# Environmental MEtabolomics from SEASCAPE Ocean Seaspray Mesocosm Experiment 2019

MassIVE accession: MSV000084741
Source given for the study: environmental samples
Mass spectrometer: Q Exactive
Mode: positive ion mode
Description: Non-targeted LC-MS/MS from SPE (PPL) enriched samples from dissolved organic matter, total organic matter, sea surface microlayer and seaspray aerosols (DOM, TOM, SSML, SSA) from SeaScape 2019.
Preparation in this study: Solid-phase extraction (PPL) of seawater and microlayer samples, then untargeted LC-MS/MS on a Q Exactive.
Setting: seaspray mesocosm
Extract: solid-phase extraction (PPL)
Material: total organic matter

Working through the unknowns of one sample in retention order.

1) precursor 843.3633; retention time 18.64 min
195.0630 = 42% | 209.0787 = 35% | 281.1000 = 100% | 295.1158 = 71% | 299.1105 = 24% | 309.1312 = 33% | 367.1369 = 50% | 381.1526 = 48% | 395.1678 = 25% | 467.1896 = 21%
Ion formula probably C38H60NaO19+.
Peak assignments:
m/z 195.0630 C8H12NaO4+
m/z 209.0787 C9H14NaO4+
m/z 281.1000 C12H18NaO6+
m/z 295.1158 C13H20NaO6+
m/z 299.1105 C12H20NaO7+
m/z 309.1312 C14H22NaO6+
m/z 367.1369 C16H24NaO8+
m/z 381.1526 C17H26NaO8+
m/z 395.1678 C18H28NaO8+
m/z 467.1896 C21H32NaO10+

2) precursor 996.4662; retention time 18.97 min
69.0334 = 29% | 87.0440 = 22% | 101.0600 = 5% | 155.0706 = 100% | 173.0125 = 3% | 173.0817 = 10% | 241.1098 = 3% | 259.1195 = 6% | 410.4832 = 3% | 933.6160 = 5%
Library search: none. No confident formula. By mass alone: 155.0706 C8H11O3+, 101.0600 C5H9O2+, 87.0440 C4H7O2+, 69.0334 C4H5O+.

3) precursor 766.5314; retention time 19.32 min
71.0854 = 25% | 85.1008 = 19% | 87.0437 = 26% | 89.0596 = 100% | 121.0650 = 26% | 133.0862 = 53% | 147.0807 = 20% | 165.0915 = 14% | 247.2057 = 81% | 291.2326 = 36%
Tentatively CCCCCCCCCc1ccc(OCCOCCOCCOCCOCCOCCOCCOCCOCCOCCOCCOCCO)cc1 or a related isomer (C39H72O13, [M+NH4]+).
Chance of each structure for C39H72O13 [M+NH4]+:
CCCCCCCCCc1ccc(OCCOCCOCCOCCOCCOCCOCCOCCOCCOCCOCCOCCO)cc1 33%
CCCCCCC(C)(C)c1ccc(OCCOCCOCCOCCOCCOCCOCCOCCOCCOCCOCCOCCO)cc1 4%
not listed 63%
Peak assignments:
m/z 71.0854 C5H11+
m/z 85.1008 C6H13+
m/z 87.0437 C4H7O2+
m/z 89.0596 C4H9O2+
m/z 121.0650 C8H9O+
m/z 133.0862 C6H13O3+
m/z 147.0807 C10H11O+
m/z 165.0915 C10H13O2+
m/z 247.2057 C17H27O+
m/z 291.2326 C19H31O2+

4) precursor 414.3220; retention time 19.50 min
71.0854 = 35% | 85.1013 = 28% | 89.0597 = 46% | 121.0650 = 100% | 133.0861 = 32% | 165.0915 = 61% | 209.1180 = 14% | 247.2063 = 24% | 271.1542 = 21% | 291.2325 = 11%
Tentatively nonoxynol 4, CCCCCCCCCc1ccc(OCCOCCOCCOCCO)cc1 or a related isomer (C23H40O5, [M+NH4]+).
Chance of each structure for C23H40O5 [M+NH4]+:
CCCCCCC(C)(C)c1ccc(OCCOCCOCCOCCO)cc1 30%
nonoxynol 4, CCCCCCCCCc1ccc(OCCOCCOCCOCCO)cc1 15%
not listed 55%
Peak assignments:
m/z 71.0854 C5H11+
m/z 85.1013 C6H13+
m/z 121.0650 C8H9O+
m/z 165.0915 C10H13O2+
m/z 209.1180 C12H17O3+
m/z 271.1542 C14H23O5+ (loss of C9H21N)

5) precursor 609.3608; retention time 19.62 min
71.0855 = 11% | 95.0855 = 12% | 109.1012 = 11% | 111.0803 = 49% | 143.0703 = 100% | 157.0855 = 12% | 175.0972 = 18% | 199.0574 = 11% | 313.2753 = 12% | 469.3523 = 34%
Likely formula C31H54O10 ([M+Na]+, ion C31H54NaO10+). This scan alone may not settle the call.
Chance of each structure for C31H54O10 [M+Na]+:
CCCCCCCCc1ccc(OCCOCCOCCOCCOCCOCCOCCOCC(=O)OC)cc1 13%
COC(=O)COCCOCCOCCOCCOCCOCCOCCOc1ccc(C(C)(C)CC(C)(C)C)cc1 (in silico) 6%
not listed 81%
Peak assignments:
m/z 71.0855 C5H11+
m/z 95.0855 C7H11+
m/z 109.1012 C8H13+
m/z 111.0803 C7H11O+
m/z 143.0703 C7H11O3+
m/z 157.0855 C8H13O3+
m/z 175.0972 C8H15O4+
m/z 199.0574 C7H12NaO5+
m/z 469.3523 C27H49O6+ (loss of C4H5NaO4)

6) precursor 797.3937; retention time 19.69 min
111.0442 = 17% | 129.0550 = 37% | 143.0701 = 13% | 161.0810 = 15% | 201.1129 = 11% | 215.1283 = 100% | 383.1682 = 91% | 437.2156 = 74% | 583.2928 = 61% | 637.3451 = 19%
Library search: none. No confident formula. By mass alone: 161.0810 C7H13O4+, 143.0701 C7H11O3+, 129.0550 C6H9O3+, 111.0442 C6H7O2+.

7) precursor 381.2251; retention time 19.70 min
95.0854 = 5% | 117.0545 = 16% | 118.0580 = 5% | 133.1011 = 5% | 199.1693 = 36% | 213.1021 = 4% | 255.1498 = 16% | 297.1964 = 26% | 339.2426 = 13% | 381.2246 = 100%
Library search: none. No confident formula. By mass alone: 133.1011 C10H13+, 117.0545 C5H9O3+, 95.0854 C7H11+.

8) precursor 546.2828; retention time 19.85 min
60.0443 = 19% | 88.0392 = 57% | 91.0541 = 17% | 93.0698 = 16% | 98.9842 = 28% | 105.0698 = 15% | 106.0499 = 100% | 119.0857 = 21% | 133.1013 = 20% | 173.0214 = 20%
Tentatively the lipid LPS 20:4 (C26H44NO9P, [M+H]+).
Peak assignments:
m/z 60.0443 C2H6NO+
m/z 88.0392 C3H6NO2+
m/z 91.0541 C7H7+
m/z 93.0698 C7H9+
m/z 98.9842 H4O4P+
m/z 105.0698 C8H9+
m/z 106.0499 C3H8NO3+
m/z 119.0857 C9H11+
m/z 133.1013 C10H13+
m/z 173.0214 C3H10O6P+

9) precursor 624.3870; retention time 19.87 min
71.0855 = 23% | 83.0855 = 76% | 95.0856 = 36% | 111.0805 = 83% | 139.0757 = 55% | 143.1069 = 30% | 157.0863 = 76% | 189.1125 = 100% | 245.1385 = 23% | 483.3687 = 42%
Tentatively the lipid PE 25:1;O2 (C30H58NO10P, [M+H]+).
Peak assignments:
m/z 71.0855 C5H11+
m/z 83.0855 C6H11+
m/z 95.0856 C7H11+
m/z 111.0805 C7H11O+
m/z 139.0757 C8H11O2+
m/z 143.1069 C8H15O2+
m/z 157.0863 C8H13O3+
m/z 189.1125 C9H17O4+
m/z 245.1385 C12H21O5+
m/z 483.3687 C28H51O6+ (loss of C2H8NO4P)

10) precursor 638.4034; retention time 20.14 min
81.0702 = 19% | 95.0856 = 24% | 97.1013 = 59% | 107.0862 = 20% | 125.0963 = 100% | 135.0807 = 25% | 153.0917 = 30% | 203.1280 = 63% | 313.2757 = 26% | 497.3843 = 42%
Tentatively the lipid PE 26:1;O2 (C31H60NO10P, [M+H]+).
Peak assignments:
m/z 81.0702 C6H9+
m/z 95.0856 C7H11+
m/z 97.1013 C7H13+
m/z 107.0862 C8H11+
m/z 125.0963 C8H13O+
m/z 135.0807 C9H11O+
m/z 153.0917 C9H13O2+
m/z 203.1280 C10H19O4+
m/z 313.2757 C22H35N+•
m/z 497.3843 C29H53O6+ (loss of C2H8NO4P)

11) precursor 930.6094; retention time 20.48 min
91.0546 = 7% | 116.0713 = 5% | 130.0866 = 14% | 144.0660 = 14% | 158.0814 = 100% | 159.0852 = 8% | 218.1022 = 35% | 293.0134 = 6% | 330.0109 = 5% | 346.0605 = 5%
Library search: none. No confident formula. By mass alone: 158.0814 C7H12NO3+, 144.0660 C6H10NO3+, 130.0866 C6H12NO2+, 91.0546 C7H7+.

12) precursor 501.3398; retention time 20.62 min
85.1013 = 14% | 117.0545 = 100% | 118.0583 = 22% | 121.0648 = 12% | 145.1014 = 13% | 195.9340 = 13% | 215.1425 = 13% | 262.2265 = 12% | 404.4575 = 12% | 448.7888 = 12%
Tentatively CCCCCCCCCCCCOCCOCCOCCOCCOCCOCC(=O)OC or a related isomer (C25H50O8, [M+Na]+). Class: Carboxylic acids and derivatives. Another ion of the same compound would help confirm this.
Peak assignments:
m/z 85.1013 C6H13+
m/z 117.0545 C5H9O3+
m/z 121.0648 C8H9O+
m/z 145.1014 C11H13+
m/z 215.1425 C15H19O+

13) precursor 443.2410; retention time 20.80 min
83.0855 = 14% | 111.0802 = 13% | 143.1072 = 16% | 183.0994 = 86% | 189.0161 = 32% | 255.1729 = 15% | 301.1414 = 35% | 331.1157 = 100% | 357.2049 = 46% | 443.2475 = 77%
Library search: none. Candidate ion formulas, none certain: C24H36NaO6+, score 0.21. By mass alone: 143.1072 C8H15O2+, 111.0802 C7H11O+, 83.0855 C6H11+.

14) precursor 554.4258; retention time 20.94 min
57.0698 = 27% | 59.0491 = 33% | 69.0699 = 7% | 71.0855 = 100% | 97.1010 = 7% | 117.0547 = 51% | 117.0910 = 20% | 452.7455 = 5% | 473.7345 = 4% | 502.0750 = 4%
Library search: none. Candidate ion formulas, none certain: C28H60NO9+, score 0.55. Top candidate: [M+NH4]+ of C28H56O9. If C28H60NO9+: fragments: 117.0910 C6H13O2+, 117.0547 C5H9O3+, 97.1010 C7H13+, 71.0855 C5H11+, 69.0699 C5H9+, 59.0491 C3H7O+, 57.0698 C4H9+.

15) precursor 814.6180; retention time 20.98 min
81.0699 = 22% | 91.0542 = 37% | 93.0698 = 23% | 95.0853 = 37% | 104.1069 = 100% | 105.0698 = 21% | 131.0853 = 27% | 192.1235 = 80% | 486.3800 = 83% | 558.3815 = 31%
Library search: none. No confident formula. By mass alone: 131.0853 C10H11+, 105.0698 C8H9+, 104.1069 C5H14NO+, 95.0853 C7H11+, 93.0698 C7H9+, 91.0542 C7H7+, 81.0699 C6H9+.
